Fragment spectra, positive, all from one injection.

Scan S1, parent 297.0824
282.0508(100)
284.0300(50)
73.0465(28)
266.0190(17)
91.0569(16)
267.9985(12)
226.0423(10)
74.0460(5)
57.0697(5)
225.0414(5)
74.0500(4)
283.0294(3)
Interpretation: Likely metal adduct ion. Confidence 0.81. It comes off at 17.8 min.

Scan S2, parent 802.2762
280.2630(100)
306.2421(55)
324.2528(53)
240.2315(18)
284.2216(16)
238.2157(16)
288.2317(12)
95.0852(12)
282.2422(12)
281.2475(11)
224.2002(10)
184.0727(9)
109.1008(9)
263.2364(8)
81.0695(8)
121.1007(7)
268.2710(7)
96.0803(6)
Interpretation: By mass alone: 109.1008 C8H13+, 95.0852 C7H11+, 81.0695 C6H9+. Formula: undetermined. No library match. It comes off at 17.8 min.

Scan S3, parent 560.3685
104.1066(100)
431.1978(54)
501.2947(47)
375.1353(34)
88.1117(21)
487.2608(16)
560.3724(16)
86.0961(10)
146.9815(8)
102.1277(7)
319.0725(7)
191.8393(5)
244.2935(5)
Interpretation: Neutral losses: C3H9N to 501.2947. Fragment formulas: 501.2947 C24H47NaO7P+, 146.9815 C2H5NaO4P+, 104.1066 C5H14NO+, 102.1277 C6H16N+, 88.1117 C5H14N+, 86.0961 C5H12N+. Probably PC O-19:0, C27H56NO7P, as [M+Na]+. Confidence 0.85. It comes off at 17.9 min.

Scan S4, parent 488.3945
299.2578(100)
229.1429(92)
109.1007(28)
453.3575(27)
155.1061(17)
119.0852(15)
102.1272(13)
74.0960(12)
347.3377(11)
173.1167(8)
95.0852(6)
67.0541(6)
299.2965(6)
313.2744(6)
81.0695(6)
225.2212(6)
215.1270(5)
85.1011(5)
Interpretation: Fragment formulas: 299.2578 C18H35O3+, 229.1429 C12H21O4+, 109.1007 C8H13+. Ion formula probably C27H54NO6+. It comes off at 17.8 min.

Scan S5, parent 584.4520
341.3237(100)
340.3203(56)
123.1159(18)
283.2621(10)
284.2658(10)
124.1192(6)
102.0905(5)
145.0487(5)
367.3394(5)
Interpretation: Ion formula C33H62NO7+; adduct and structure open. A better scan would help confirm this. It comes off at 17.8 min.

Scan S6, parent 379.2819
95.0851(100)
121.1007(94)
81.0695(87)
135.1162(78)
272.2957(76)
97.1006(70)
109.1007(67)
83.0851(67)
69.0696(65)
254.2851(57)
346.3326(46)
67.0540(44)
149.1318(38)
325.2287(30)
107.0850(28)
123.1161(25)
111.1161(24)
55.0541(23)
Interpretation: Probably MG 18:1, C21H40O4, as [M+Na]+. This ion alone may not settle the call. Confidence 0.84. It comes off at 17.8 min.

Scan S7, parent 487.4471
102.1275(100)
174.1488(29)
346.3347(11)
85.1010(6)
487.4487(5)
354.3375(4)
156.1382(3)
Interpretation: Ranked ion formulas (unconfirmed): C28H59N2O4+, score 0.87. Assuming C28H59N2O4+: fragments: 174.1488 C9H20NO2+, 102.1275 C6H16N+. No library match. It comes off at 17.8 min.

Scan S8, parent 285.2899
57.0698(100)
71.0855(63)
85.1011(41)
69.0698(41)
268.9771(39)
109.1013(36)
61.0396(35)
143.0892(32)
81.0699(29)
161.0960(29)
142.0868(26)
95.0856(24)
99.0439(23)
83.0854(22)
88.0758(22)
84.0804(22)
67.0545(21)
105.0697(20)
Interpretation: By mass alone: 85.1011 C6H13+, 71.0855 C5H11+, 57.0698 C4H9+. Ranked ion formulas (unconfirmed): C17H37N2O+, score 0.36. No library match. It comes off at 17.9 min.

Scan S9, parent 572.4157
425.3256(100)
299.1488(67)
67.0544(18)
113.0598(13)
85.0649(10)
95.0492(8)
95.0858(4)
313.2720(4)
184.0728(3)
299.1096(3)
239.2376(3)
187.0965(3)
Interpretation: Fragment formulas: 425.3256 C25H45O5+, 299.1488 C15H23O6+, 113.0598 C6H9O2+, 95.0492 C6H7O+, 85.0649 C5H9O+, 67.0544 C5H7+. Ion formula probably C31H58NO8+. It comes off at 17.9 min.

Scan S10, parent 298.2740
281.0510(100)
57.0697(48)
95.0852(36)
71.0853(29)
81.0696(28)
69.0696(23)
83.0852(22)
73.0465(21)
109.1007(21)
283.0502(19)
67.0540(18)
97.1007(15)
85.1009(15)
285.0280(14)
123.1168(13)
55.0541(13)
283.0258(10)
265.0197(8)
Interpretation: Peaks explained: 95.0852 C7H11+, 57.0697 C4H9+. C18H36NO2+; most likely C18H32O2 as [M+NH4]+. No structure assigned. Likely class: Fatty Acyls. Confidence 0.82. It comes off at 17.8 min.

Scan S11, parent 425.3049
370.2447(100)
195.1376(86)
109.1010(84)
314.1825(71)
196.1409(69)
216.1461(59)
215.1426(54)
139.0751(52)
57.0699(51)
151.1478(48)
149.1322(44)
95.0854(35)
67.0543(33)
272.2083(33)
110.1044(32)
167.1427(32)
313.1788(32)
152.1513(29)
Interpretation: Ion formula probably C28H41O3+. A better scan would help confirm this. Confidence 0.88. It comes off at 17.8 min.

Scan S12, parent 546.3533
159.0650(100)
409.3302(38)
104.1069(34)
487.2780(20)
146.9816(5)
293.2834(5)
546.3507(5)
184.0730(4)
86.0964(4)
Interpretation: Neutral losses: C3H9N to 487.2780. Assigned ions: 487.2780 C23H45NaO7P+, 409.3302 C25H45O4+, 293.2834 C20H37O+, 159.0650 C7H11O4+, 146.9816 C2H5NaO4P+, 104.1069 C5H14NO+. Tentatively the lipid LPC 18:0 or its isomer PC O-18:0 (C26H54NO7P, [M+Na]+). Confidence 0.57. It comes off at 17.8 min.

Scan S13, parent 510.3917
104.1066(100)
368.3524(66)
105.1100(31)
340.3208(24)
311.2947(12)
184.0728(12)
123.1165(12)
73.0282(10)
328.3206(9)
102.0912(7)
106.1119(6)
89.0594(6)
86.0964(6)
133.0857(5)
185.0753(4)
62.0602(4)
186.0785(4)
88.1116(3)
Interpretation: Tentatively the lipid LPC O-18:0 (C26H56NO6P, [M+H]+). Confidence 0.58. It comes off at 17.9 min.

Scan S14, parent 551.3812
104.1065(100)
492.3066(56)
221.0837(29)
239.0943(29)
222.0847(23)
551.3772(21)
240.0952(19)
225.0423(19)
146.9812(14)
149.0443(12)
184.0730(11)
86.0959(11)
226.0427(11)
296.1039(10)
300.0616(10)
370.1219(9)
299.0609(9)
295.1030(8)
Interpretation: Neutral losses: C3H9N to 492.3066. By mass alone: 149.0443 C5H9O5+, 104.1065 C5H14NO+, 86.0959 C5H12N+. Formula: undetermined. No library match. It comes off at 17.8 min.

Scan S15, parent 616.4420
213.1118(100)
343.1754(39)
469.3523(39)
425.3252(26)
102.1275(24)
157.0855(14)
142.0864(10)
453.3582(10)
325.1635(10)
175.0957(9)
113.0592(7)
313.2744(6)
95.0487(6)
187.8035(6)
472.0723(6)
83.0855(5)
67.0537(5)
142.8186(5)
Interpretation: Ranked ion formulas (unconfirmed): C33H62NO9+, score 0.72. Assuming C33H62NO9+: main product ions: 469.3523 C27H49O6+, 425.3252 C25H45O5+, 343.1754 C17H27O7+, 213.1118 C11H17O4+. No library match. It comes off at 17.9 min.

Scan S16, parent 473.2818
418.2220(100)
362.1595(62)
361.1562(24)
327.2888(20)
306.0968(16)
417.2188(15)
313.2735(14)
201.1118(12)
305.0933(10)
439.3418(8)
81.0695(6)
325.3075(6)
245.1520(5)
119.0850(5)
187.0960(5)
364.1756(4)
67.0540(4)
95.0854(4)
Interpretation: Neutral losses: C4H8 to 417.2188. Ion formula C28H42O4P+; adduct and structure open. A better scan would help confirm this. Much of the strong signal is not assigned to this ion. It comes off at 17.9 min.

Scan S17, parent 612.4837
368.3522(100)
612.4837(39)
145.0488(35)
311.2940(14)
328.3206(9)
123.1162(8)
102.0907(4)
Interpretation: Ion formula probably C35H66NO7+. Confidence 0.62. It comes off at 17.8 min.
Ranked candidates for C35H65NO7 [M+H]+: CCCCCCCCCCCCCCCCCC(=O)OCCN1C(C)(C)CC(OC(=O)CCC(=O)OCCO)CC1(C)C (in silico), p=0.20; other, p=0.80

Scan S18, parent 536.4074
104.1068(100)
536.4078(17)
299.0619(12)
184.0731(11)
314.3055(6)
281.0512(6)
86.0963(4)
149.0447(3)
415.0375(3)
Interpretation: Main product ions: 314.3055 C19H40NO2+, 184.0731 C5H15NO4P+, 104.1068 C5H14NO+. C28H59NO6P+; most likely C28H58NO6P as [M+H]+. No structure assigned. Likely class: Glycerophospholipids. Confidence 0.89. It comes off at 17.9 min.

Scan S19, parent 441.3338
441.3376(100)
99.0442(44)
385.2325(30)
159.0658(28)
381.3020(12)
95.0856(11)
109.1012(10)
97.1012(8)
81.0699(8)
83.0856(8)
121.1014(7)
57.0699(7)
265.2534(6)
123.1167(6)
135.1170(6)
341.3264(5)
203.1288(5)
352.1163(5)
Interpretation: By mass alone: 159.0658 C8H7N4+, 99.0442 C5H7O2+, 95.0856 C7H11+. Formula: undetermined. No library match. It comes off at 17.9 min.

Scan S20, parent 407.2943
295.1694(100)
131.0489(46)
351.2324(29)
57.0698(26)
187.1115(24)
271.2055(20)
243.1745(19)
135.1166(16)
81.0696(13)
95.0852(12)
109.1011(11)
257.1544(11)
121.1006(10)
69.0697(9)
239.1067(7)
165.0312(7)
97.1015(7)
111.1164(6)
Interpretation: Ion formula probably C28H39O2+. This ion alone may not settle the call. Confidence 0.69. It comes off at 17.8 min.

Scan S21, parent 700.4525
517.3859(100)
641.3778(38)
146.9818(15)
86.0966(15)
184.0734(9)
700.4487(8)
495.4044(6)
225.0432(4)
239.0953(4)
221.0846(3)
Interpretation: Neutral losses: C3H9N to 641.3778. Assigned ions: 641.3778 C32H59NaO9P+, 495.4044 C30H55O5+, 146.9818 C2H5NaO4P+, 86.0966 C5H12N+. Probably PC 27:1;O, C35H68NO9P, as [M+Na]+. Confidence 0.85. It comes off at 17.8 min.

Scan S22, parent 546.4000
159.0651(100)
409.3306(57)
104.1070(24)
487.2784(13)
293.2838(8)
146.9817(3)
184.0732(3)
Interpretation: Ranked ion formulas (unconfirmed): C29H56NO8+, score 0.81. Assuming C29H56NO8+: assigned ions: 409.3306 C25H45O4+, 293.2838 C20H37O+, 159.0651 C7H11O4+, 104.1070 C5H14NO+. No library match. It comes off at 17.8 min.

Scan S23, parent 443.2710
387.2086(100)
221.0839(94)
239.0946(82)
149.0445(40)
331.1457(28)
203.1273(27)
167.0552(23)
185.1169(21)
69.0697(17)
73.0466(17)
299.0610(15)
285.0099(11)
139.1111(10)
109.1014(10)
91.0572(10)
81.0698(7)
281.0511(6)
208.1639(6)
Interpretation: By mass alone: 139.1111 C9H15O+, 109.1014 C8H13+, 69.0697 C5H9+. Formula: undetermined. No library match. It comes off at 17.9 min.

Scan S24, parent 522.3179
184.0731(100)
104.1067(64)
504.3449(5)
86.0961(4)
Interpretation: By mass alone: 104.1067 C5H14NO+. Ranked ion formulas (unconfirmed): C27H44N3O7+, score 0.24. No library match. It comes off at 17.9 min.

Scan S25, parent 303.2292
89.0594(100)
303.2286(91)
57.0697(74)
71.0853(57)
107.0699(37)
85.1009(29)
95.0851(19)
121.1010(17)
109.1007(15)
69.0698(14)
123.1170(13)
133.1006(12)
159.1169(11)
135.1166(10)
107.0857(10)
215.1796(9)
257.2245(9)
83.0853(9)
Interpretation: C18H32NaO2+; most likely C18H32O2 as [M+Na]+. No structure assigned. This ion alone may not settle the call. Confidence 0.75. It comes off at 17.8 min.

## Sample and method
Sample origin: Homo sapiens
Instrument: Orbitrap Eclipse
Study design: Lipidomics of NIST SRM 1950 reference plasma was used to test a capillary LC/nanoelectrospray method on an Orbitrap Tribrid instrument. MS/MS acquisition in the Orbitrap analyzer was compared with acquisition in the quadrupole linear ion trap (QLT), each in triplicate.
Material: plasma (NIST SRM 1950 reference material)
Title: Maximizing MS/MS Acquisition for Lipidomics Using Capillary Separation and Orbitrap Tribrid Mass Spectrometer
Tags: lipidomics, nanoLC, tribrid instrument
MassIVE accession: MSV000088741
